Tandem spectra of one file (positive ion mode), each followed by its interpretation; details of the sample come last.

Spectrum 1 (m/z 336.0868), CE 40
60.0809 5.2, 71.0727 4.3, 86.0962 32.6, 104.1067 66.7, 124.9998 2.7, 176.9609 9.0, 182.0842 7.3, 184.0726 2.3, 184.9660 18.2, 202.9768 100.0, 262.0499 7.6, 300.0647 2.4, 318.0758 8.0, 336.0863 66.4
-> By mass alone: 104.1067 C5H14NO+, 86.0962 C5H12N+, 60.0809 C3H10N+. Ranked ion formulas (unconfirmed): C11H20N3O5P2+, score 0.19; C14H19NNaO5S+, score 0.11. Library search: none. Elutes at 518 s.

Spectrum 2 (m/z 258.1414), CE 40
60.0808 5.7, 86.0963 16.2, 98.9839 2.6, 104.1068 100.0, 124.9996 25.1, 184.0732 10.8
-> By mass alone: 104.1068 C5H14NO+, 86.0963 C5H12N+, 60.0808 C3H10N+. Formula: undetermined. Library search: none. The spectrum may be mixed. Elutes at 519 s.

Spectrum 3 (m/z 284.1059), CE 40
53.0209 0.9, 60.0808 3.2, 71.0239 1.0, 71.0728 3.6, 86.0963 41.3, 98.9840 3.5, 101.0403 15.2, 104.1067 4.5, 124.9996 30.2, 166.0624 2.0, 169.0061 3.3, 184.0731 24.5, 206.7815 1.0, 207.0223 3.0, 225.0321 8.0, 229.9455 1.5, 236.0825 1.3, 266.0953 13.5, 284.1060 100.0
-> Mass differences fit H2O to 266.0953, C3H9N to 225.0321. By mass alone: 104.1067 C5H14NO+, 86.0963 C5H12N+, 60.0808 C3H10N+. Formula: undetermined. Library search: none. Elutes at 519 s.

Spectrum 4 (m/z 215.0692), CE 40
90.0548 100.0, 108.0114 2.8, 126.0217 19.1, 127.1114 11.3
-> Best ion formula, uncertain: C5H15N2O5S+. Elutes at 520 s.
Peak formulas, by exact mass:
90.0548: C3H8NO2+ (loss of C2H7NO3S)
126.0217: C2H8NO3S+ (loss of C3H7NO2)

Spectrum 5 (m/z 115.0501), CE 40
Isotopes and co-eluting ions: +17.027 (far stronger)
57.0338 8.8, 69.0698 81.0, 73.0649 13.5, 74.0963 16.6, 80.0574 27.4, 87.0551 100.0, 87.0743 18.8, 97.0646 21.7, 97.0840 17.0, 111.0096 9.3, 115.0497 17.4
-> Likely formula C4H6N2O2 ([M+H]+, ion C4H7N2O2+). Elutes at 521 s.

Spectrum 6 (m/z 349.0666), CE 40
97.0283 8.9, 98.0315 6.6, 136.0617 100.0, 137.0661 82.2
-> By mass alone: 136.0617 C5H6N5+, 97.0283 C5H5O2+. Formula: undetermined. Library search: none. The spectrum may be mixed. Elutes at 523 s.

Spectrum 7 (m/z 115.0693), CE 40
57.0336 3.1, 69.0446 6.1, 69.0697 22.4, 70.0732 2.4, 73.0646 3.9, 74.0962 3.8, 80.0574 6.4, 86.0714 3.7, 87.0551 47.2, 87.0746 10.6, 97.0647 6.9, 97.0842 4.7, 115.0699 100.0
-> Likely formula C4H7N3O ([M+H]+, ion C4H8N3O+). The selected precursor is its M+1 isotope peak. The spectrum may be mixed. Elutes at 525 s.

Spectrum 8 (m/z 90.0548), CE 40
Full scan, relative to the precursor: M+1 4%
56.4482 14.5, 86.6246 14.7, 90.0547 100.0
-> The ion is C3H8NO2+. May be an in-source fragment. Elutes at 526 s.

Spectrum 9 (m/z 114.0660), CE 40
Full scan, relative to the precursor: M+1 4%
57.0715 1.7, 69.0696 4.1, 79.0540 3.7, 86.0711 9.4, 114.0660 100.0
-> Likely formula C4H7N3O ([M+H]+, ion C4H8N3O+). Elutes at 526 s.

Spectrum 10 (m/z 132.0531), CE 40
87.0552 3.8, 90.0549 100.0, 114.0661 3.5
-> The ion is C5H7N3Na+. This ion alone may not settle the call. Much of the strong signal is not assigned to this ion. The spectrum may be mixed. Elutes at 526 s.

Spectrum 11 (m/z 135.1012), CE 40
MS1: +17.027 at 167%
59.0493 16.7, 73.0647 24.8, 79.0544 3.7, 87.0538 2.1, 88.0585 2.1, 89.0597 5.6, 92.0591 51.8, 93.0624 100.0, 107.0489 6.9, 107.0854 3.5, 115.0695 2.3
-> The ion is C6H15O3+. A better scan would help confirm this. Much of the strong signal is not assigned to this ion. Elutes at 530 s.

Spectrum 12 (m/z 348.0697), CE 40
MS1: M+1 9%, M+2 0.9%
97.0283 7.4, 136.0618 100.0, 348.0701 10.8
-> Likely adenosine 5'-monophosphate, Nc1ncnc2c1ncn2C1OC(COP(=O)(O)O)C(O)C1O (C10H14N5O7P, [M+H]+). Likely class: Purine nucleotides. Elutes at 530 s.
Chance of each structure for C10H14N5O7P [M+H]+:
77% adenosine 5'-monophosphate, Nc1ncnc2c1ncn2C1OC(COP(=O)(O)O)C(O)C1O
4% 2'-Adenylic acid, Nc1ncnc2c1ncn2C1OC(CO)C(O)C1OP(=O)(O)O
3% 3'-AMP, Nc1ncnc2c1ncn2C1OC(CO)C(OP(=O)(O)O)C1O
16% not listed
Peak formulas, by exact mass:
97.0283: C5H5O2+
136.0618: C5H6N5+ protonated adenine
348.0701: C10H15N5O7P+ precursor

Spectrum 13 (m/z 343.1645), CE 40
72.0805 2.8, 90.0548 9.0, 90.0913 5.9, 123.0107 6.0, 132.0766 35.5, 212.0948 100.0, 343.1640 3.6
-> By mass alone: 90.0913 C4H12NO+, 90.0548 C3H8NO2+. Formula: undetermined. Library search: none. Elutes at 531 s.

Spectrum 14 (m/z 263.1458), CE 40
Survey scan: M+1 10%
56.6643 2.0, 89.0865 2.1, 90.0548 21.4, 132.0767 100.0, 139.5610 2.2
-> Likely Creatine, CN(CC(=O)O)C(=N)N (C4H9N3O2, [2M+H]+). Likely class: Carboxylic acids and derivatives. This ion alone may not settle the call. Elutes at 532 s.
Peak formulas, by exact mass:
90.0548: C3H8NO2+ (loss of C5H11N5O2)
132.0767: C4H10N3O2+ (loss of C4H9N3O2)

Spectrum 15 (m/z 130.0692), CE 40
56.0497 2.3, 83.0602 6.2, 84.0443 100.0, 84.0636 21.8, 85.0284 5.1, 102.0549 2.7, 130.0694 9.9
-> Likely formula C5H8N2O2 ([M+H]+, ion C5H9N2O2+). The selected precursor is its M+1 isotope peak. The spectrum may be mixed. Elutes at 532 s.

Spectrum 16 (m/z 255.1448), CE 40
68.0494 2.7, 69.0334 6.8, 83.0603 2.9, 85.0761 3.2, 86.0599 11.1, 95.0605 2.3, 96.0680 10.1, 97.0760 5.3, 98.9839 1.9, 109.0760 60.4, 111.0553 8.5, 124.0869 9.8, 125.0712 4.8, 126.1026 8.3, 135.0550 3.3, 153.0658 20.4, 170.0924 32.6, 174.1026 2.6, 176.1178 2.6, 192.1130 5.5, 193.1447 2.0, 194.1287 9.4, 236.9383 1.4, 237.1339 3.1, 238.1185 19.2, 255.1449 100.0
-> Likely Homoanserine, Cn1cncc1CC(NC(=O)CCCN)C(=O)O (C11H18N4O3, [M+H]+). Likely class: Carboxylic acids and derivatives. Elutes at 532 s.
Chance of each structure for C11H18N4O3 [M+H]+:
74% Homoanserine, Cn1cncc1CC(NC(=O)CCCN)C(=O)O
26% not listed
Peak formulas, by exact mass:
68.0494: C4H6N+ (loss of C7H13N3O3)
69.0334: C4H5O+ (loss of C7H14N4O2)
83.0603: C4H7N2+ from *c1cncn1C
85.0761: C4H9N2+ (loss of C7H10N2O3)
86.0599: C4H8NO+ from *C(=O)CCCN
97.0760: C5H9N2+ from *Cc1cncn1C
109.0760: C6H9N2+ (loss of C5H10N2O3)
111.0553: C5H7N2O+ (loss of C6H12N2O2)
124.0869: C6H10N3+ (loss of C5H9NO3)
125.0712: C6H9N2O+ (loss of C5H10N2O2)
126.1026: C6H12N3+ (loss of C5H7NO3)
135.0550: C7H7N2O+ (loss of C4H12N2O2)
153.0658: C7H9N2O2+ from *C(Cc1cncn1C)C(=O)O
170.0924: C7H12N3O2+ from *NC(Cc1cncn1C)C(=O)O
174.1026: C10H12N3+ (loss of CH7NO3)
176.1178: C10H14N3+ (loss of CH5NO3)
192.1130: C10H14N3O+ (loss of CH5NO2)
194.1287: C10H16N3O+ (loss of CH3NO2)
237.1339: C11H17N4O2+ (loss of H2O)
238.1185: C11H16N3O3+ (loss of NH3)
255.1449: C11H19N4O3+ precursor

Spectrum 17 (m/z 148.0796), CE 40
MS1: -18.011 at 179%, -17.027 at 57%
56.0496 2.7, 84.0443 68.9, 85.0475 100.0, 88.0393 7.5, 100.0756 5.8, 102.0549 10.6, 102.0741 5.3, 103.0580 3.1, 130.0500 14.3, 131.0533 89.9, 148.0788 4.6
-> The ion is C5H11N2O3+. The selected precursor is its M+1 isotope peak. Elutes at 533 s.

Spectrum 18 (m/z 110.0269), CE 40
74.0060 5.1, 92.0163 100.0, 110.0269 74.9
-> Tentatively Hypotaurine, NCCS(=O)O (C2H7NO2S, [M+H]+). Elutes at 533 s.
Chance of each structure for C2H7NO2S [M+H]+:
66% Hypotaurine, NCCS(=O)O
34% not listed
Peak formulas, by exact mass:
74.0060: C2H4NS+ (loss of 2 H2O)
92.0163: C2H6NOS+ (loss of H2O)
110.0269: C2H8NO2S+ precursor

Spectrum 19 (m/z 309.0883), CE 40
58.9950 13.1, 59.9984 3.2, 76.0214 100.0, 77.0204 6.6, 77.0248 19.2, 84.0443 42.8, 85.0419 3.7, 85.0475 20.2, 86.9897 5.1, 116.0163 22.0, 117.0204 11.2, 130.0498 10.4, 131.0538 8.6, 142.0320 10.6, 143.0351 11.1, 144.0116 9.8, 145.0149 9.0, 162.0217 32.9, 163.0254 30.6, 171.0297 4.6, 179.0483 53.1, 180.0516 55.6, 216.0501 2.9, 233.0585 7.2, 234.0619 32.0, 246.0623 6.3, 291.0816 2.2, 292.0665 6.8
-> By mass alone: 130.0498 C5H8NO3+, 84.0443 C4H6NO+. Formula: undetermined. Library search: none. The spectrum may be mixed. Elutes at 535 s.

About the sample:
Mass spectrometer: Thermo Q Exactive HF-X Orbitrap
Study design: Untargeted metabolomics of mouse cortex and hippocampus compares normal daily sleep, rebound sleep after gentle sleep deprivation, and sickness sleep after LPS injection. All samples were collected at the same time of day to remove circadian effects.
Run type: pooled QC
Method: data-dependent MS/MS, positive mode
Sample: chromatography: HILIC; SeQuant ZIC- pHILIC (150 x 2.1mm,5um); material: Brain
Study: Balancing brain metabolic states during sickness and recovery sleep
